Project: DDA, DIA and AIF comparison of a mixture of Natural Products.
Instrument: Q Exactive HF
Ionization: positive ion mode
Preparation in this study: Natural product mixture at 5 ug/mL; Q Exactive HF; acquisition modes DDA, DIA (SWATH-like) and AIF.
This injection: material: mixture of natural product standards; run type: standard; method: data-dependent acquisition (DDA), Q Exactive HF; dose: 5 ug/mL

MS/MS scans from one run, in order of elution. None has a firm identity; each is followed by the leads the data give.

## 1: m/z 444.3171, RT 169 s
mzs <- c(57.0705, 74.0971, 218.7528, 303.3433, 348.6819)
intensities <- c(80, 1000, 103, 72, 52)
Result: Low-mass fragments fit 74.0971 C4H12N+, 57.0705 C4H9+.

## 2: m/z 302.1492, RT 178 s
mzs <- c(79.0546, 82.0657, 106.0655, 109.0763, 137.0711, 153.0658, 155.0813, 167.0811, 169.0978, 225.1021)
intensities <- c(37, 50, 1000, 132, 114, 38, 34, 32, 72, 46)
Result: Tentative composition C16H20N3O3+. Confidence 0.70.
Annotated peaks: 225.1021 = C14H13N2O+; 169.0978 = C8H13N2O2+; 137.0711 = C7H9N2O+; 109.0763 = C6H9N2+; 106.0655 = C7H8N+; 82.0657 = C5H8N+

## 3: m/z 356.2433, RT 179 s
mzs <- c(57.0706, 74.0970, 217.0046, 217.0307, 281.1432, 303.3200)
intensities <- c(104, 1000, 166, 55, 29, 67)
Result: Tentative composition C19H34NO5+. Confidence 0.58.
Annotated peaks: 74.0970 = C4H12N+; 57.0706 = C4H9+

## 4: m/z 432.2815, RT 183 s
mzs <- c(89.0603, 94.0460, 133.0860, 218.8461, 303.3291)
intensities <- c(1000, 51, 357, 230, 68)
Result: Low-mass fragments fit 133.0860 C6H13O3+, 89.0603 C4H9O2+. Often a marker: 133.0860 (polyethylene glycol unit), 89.0603 (polyethylene glycol unit); isomers are possible.

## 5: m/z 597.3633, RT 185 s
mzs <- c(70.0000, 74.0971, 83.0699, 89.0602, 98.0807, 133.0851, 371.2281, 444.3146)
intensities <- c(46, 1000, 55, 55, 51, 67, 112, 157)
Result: Low-mass fragments fit 89.0602 C4H9O2+, 74.0971 C4H12N+.

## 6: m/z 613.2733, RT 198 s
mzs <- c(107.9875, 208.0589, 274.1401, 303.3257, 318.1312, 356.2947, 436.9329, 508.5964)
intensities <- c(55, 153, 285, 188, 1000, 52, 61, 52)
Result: Tentative composition C30H42N2NaO10+. Likely class: Carboxylic acids and derivatives. Confidence 0.83.
Annotated peaks: 356.2947 = C24H38NO+; 318.1312 = C15H21NNaO5+; 208.0589 = C8H11NNaO4+

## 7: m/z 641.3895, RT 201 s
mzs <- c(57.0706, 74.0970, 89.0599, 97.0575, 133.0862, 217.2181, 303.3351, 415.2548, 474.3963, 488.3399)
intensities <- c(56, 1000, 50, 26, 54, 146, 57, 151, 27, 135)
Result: Low-mass fragments fit 133.0862 C6H13O3+, 74.0970 C4H12N+.

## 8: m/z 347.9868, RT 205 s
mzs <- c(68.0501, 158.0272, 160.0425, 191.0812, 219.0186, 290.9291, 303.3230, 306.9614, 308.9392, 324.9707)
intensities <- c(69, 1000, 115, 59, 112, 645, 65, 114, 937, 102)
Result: Low-mass fragments fit 68.0501 C4H6N+.

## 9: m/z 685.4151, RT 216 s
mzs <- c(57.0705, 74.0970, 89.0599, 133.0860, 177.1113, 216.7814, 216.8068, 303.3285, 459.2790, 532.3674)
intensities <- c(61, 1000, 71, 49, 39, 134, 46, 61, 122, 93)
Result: Low-mass fragments fit 89.0599 C4H9O2+, 74.0970 C4H12N+, 57.0705 C4H9+.

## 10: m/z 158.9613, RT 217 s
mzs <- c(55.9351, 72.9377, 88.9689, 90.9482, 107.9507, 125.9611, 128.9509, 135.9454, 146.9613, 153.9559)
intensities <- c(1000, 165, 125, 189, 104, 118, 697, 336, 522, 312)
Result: Reads as inorganic or metal-containing ion. Confidence 0.80.

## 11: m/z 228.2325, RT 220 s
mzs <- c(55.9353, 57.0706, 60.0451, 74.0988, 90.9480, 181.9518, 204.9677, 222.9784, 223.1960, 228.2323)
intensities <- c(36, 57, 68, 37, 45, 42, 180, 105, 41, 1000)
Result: Tentative composition C14H30NO+.

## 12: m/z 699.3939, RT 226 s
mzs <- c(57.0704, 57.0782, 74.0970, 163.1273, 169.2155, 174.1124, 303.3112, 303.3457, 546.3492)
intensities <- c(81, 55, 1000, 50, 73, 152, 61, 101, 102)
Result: Low-mass fragments fit 174.1124 C8H16NO3+, 74.0970 C4H12N+, 57.0704 C4H9+.

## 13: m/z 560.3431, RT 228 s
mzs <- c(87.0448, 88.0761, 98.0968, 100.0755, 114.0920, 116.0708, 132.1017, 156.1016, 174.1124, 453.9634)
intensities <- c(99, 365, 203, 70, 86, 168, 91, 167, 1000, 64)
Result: Likely formula C28H49NO10 ([M+H]+, ion C28H50NO10+). Likely class: Organooxygen compounds. Confidence 0.90.
Annotated peaks: 174.1124 = C8H16NO3+; 156.1016 = C8H14NO2+; 132.1017 = C6H14NO2+; 116.0708 = C5H10NO2+; 114.0920 = C6H12NO+; 100.0755 = C5H10NO+; 98.0968 = C6H12N+; 88.0761 = C4H10NO+; 87.0448 = C4H7O2+

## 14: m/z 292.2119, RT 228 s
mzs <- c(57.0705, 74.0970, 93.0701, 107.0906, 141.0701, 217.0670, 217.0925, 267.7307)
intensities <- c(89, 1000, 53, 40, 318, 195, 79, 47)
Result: Ranked ion formulas (unconfirmed): C14H30NO5+, score 0.74. Assuming C14H30NO5+: main product ions: 141.0701 C11H9+, 93.0701 C7H9+, 57.0705 C4H9+.

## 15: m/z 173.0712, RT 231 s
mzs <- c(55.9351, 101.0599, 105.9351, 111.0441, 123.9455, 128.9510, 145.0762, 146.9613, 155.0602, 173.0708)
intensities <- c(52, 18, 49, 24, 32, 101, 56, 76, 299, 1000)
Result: Likely formula C10H8N2O ([M+H]+, ion C10H9N2O+). Confidence 0.78.
Annotated peaks: 173.0708 = C10H9N2O+ precursor; 155.0602 = C10H7N2+; 145.0762 = C9H9N2+

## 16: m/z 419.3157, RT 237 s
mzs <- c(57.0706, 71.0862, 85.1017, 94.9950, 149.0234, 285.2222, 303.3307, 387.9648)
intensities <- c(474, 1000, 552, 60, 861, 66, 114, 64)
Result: Likely formula C26H42O4 ([M+H]+, ion C26H43O4+). Likely class: Benzene and substituted derivatives. Confidence 0.97.
Annotated peaks: 285.2222 = C20H29O+; 149.0234 = C8H5O3+; 85.1017 = C6H13+; 71.0862 = C5H11+; 57.0706 = C4H9+
Candidates for C26H42O4 [M+H]+, with the chance of each: Diisononyl phthalate, CC(C)CCCCCCOC(=O)c1ccccc1C(=O)OCCCCCCC(C)C (30%); Bis(3,5,5-trimethylhexyl) phthalate, CC(CCOC(=O)c1ccccc1C(=O)OCCC(C)CC(C)(C)C)CC(C)(C)C (5%); bis(2,4-dimethylheptyl) benzene-1,2-dicarboxylate, CCCC(C)CC(C)COC(=O)c1ccccc1C(=O)OCC(C)CC(C)CCC (3%); something else (62%)

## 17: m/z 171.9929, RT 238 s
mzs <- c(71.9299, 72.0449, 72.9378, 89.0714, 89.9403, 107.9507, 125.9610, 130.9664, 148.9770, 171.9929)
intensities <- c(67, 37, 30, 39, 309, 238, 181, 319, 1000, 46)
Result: Reads as inorganic or metal-containing ion. Confidence 0.80.

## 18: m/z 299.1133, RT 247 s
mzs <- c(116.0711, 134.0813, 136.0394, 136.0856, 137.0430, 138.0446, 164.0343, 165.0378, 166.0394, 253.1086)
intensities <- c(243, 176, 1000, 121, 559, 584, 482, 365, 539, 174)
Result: Mass differences fit CH2O2 to 253.1086. Low-mass fragments fit 134.0813 C5H12NO3+, 116.0711 C5H10NO2+.

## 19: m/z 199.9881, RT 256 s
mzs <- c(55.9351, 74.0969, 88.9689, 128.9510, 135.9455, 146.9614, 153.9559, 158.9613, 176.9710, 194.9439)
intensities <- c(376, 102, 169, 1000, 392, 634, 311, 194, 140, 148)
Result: Reads as inorganic or metal-containing ion. Confidence 0.80.

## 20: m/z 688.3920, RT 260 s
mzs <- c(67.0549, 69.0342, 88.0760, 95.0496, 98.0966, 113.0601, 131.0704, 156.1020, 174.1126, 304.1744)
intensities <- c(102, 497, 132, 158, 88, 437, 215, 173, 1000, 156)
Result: Likely formula C34H57NO13 ([M+H]+, ion C34H58NO13+). Likely class: Organooxygen compounds. Confidence 0.74.
Annotated peaks: 174.1126 = C8H16NO3+; 156.1020 = C8H14NO2+; 131.0704 = C6H11O3+; 113.0601 = C6H9O2+; 98.0966 = C6H12N+; 95.0496 = C6H7O+; 88.0760 = C4H10NO+; 69.0342 = C4H5O+; 67.0549 = C5H7+

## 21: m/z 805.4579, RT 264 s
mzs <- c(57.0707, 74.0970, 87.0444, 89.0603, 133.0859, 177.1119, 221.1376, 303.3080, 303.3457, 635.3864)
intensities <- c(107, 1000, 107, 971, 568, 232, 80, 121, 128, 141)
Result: Low-mass fragments fit 133.0859 C6H13O3+, 89.0603 C4H9O2+, 87.0444 C4H7O2+, 74.0970 C4H12N+. Often a marker: 133.0859 (polyethylene glycol unit), 89.0603 (polyethylene glycol unit); isomers are possible.

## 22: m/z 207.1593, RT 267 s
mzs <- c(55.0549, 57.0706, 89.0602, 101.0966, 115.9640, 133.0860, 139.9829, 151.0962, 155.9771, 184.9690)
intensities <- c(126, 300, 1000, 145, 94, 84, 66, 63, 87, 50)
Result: Likely Triethylene glycol monobutyl ether, CCCCOCCOCCOCCO (C10H22O4, [M+H]+). Likely class: Organooxygen compounds. Confidence 0.90.
Annotated peaks: 151.0962 = C6H15O4+ (piece *OCCOCCOCCO); 133.0860 = C6H13O3+ (piece *CCOCCOCCO); 101.0966 = C6H13O+ (piece *CCOCCCC); 89.0602 = C4H9O2+ (piece *CCOCCO); 57.0706 = C4H9+ (piece *CCCC); 55.0549 = C4H7+
Candidates for C10H22O4 [M+H]+, with the chance of each: Triethylene glycol monobutyl ether, CCCCOCCOCCOCCO (90%); something else (10%)

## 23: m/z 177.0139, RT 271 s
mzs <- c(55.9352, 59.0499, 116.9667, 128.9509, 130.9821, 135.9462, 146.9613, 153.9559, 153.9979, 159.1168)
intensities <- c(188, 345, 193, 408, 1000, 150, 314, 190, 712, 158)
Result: Reads as inorganic or metal-containing ion. Confidence 0.80.

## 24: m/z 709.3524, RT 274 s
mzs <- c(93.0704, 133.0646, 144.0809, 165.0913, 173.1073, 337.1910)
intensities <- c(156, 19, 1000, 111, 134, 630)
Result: Low-mass fragments fit 173.1073 C11H13N2+, 144.0809 C10H10N+, 93.0704 C7H9+.

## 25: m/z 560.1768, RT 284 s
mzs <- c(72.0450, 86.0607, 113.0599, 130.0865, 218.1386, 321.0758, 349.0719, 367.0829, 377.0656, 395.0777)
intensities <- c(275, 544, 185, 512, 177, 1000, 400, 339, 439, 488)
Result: Tentatively COc1cccc2c1C(=O)c1c(O)c3c(c(O)c1C2=O)CC(O)(C(=O)C(O)O)CC3OC1CC(N)C(O)C(C)O1 or a related isomer (C27H29NO12, [M+H]+). Likely class: Anthracyclines. Confidence 0.52.
Annotated peaks: 395.0777 = C21H15O8+; 367.0829 = C20H15O7+; 349.0719 = C20H13O6+; 321.0758 = C19H13O5+; 218.1386 = C10H20NO4+; 130.0865 = C6H12NO2+; 113.0599 = C6H9O2+; 86.0607 = C4H8NO+; 72.0450 = C3H6NO+
Candidates for C27H29NO12 [M+H]+, with the chance of each: COc1cccc2c1C(=O)c1c(O)c3c(c(O)c1C2=O)CC(O)(C(=O)C(O)O)CC3OC1CC(N)C(O)C(C)O1 (23%); COc1cccc2c1C(=O)c1c(O)c3c(c(O)c1C2=O)CC(O)(C(=O)CO)CC3(O)OC1CC(N)C(O)C(C)O1 (4%); something else (73%)

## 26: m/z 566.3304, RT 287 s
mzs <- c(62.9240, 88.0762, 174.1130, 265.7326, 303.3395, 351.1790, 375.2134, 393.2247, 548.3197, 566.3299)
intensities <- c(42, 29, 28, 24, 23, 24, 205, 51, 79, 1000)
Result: Likely formula C28H49NO9 ([M+Na]+, ion C28H49NNaO9+).

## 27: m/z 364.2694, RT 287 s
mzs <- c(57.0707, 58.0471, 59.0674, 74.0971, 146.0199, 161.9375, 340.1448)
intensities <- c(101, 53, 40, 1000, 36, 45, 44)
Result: Tentative composition C18H38NO6+. Confidence 0.71.
Annotated peaks: 74.0971 = C4H12N+; 57.0707 = C4H9+

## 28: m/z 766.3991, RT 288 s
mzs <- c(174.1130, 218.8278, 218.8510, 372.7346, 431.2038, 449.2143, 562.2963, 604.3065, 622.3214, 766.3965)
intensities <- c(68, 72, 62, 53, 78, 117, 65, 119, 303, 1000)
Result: Likely formula C37H61NO14 ([M+Na]+, ion C37H61NNaO14+). Confidence 0.71.
Annotated peaks: 766.3965 = C37H61NNaO14+ precursor; 449.2143 = C22H34NaO8+; 431.2038 = C22H32NaO7+; 174.1130 = C8H16NO3+

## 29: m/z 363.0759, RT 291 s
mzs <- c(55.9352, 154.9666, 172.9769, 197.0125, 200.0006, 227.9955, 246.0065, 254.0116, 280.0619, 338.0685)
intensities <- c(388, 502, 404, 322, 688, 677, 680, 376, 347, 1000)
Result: Reads as iron adduct ion (FeC16H21NO5+). Confidence 0.79.

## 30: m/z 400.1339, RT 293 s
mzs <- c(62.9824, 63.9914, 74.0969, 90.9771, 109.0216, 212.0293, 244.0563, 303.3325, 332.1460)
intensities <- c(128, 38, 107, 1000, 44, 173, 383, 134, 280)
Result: Low-mass fragments fit 74.0969 C4H12N+. Ranked ion formulas (unconfirmed): C18H27NO5PS+, score 0.36.
